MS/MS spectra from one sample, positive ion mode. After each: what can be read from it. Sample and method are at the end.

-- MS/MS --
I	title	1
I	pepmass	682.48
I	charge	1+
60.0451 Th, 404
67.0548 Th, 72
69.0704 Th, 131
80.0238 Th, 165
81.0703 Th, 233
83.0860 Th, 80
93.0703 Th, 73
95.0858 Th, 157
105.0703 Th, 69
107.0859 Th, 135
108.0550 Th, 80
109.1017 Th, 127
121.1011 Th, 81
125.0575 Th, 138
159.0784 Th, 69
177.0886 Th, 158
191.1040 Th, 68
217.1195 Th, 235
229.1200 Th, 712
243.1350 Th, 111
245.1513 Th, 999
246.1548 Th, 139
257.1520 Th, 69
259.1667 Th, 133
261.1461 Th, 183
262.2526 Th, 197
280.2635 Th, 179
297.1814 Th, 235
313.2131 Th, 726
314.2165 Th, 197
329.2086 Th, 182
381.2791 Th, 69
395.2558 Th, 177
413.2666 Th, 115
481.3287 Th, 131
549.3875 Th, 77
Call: Small ions: 109.1017 C8H13+, 107.0859 C8H11+, 95.0858 C7H11+, 93.0703 C7H9+, 83.0860 C6H11+, 81.0703 C6H9+, 69.0704 C5H9+, 67.0548 C5H7+. Retention time: 7.3 min.

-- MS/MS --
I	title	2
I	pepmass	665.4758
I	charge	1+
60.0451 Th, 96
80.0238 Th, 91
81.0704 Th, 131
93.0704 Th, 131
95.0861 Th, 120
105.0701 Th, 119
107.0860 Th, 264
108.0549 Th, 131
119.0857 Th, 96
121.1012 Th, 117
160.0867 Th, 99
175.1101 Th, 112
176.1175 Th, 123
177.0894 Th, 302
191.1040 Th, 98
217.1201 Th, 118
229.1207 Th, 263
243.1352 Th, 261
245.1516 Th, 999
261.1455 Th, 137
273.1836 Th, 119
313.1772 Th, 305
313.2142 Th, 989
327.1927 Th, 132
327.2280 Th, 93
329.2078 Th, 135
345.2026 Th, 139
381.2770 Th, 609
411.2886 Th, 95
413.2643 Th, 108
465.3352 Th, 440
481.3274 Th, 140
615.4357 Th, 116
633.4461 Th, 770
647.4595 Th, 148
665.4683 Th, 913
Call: Small ions: 119.0857 C9H11+, 107.0860 C8H11+, 105.0701 C8H9+, 95.0861 C7H11+, 93.0704 C7H9+, 81.0704 C6H9+. Retention time: 7.3 min.

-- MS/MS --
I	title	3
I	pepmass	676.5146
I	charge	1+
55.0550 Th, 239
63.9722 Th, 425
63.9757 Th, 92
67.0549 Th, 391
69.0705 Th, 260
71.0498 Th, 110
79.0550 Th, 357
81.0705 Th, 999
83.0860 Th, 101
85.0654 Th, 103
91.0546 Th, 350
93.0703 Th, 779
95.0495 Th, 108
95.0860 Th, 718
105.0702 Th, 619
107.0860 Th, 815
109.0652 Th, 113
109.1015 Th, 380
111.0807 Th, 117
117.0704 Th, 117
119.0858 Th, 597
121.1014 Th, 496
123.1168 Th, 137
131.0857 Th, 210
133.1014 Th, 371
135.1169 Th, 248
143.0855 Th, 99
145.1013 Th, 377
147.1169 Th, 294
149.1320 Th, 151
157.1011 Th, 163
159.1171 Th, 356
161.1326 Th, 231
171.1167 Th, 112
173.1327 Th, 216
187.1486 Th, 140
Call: Small ions: 145.1013 C11H13+, 119.0858 C9H11+, 109.1015 C8H13+, 107.0860 C8H11+, 105.0702 C8H9+, 95.0860 C7H11+, 93.0703 C7H9+, 81.0705 C6H9+. Retention time: 7.3 min.

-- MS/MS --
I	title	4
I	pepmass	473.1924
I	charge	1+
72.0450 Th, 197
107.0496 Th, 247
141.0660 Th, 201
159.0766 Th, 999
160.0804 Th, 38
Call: Small ions: 159.0766 C6H11N2O3+, 141.0660 C6H9N2O2+, 107.0496 C7H7O+. Retention time: 7.3 min.

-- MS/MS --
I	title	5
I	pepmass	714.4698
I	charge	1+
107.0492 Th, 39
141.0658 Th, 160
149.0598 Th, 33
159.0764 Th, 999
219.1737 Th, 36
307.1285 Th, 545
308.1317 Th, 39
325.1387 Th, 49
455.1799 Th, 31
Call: Small ions: 159.0764 C6H11N2O3+, 141.0658 C6H9N2O2+. Retention time: 7.3 min.

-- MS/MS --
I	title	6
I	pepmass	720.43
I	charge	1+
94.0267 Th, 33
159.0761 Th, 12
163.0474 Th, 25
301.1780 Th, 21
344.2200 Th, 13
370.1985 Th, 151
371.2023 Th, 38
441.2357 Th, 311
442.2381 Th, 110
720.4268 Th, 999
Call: [M+Na]+ of C40H60N2O8; a weak lead is Antioxidant 697, CC(C)(C)c1cc(CCC(=O)OCCNC(=O)C(=O)NCCOC(=O)CCc2cc(C(C)(C)C)c(O)c(C(C)(C)C)c2)cc(C(C)(C)C)c1O or something close to it. The selected precursor is its M+1 isotope peak. Confidence 0.61. Retention time: 7.3 min.

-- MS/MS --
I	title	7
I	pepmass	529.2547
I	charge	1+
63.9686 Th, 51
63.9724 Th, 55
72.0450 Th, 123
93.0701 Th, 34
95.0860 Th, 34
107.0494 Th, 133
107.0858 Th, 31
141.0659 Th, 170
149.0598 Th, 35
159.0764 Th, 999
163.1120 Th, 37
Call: Small ions: 159.0764 C6H11N2O3+, 141.0659 C6H9N2O2+, 107.0494 C7H7O+, 72.0450 C3H6NO+. Retention time: 7.3 min.

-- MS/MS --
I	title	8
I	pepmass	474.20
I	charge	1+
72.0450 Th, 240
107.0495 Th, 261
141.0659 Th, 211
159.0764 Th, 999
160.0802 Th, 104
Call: Small ions: 159.0764 C6H11N2O3+, 141.0659 C6H9N2O2+, 107.0495 C7H7O+, 72.0450 C3H6NO+. Retention time: 7.3 min.

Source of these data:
Source: Euphorbiaceae
Acquired on: Q-Exactive Plus
Preparation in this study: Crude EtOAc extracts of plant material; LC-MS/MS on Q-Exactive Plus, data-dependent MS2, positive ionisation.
Setting: New Caledonia
Material: plant crude extract
Extract: ethyl acetate
Method: Q-Exactive Plus, ddMS2, positive mode
Project: New Caledonian Euphorbiaceae part2
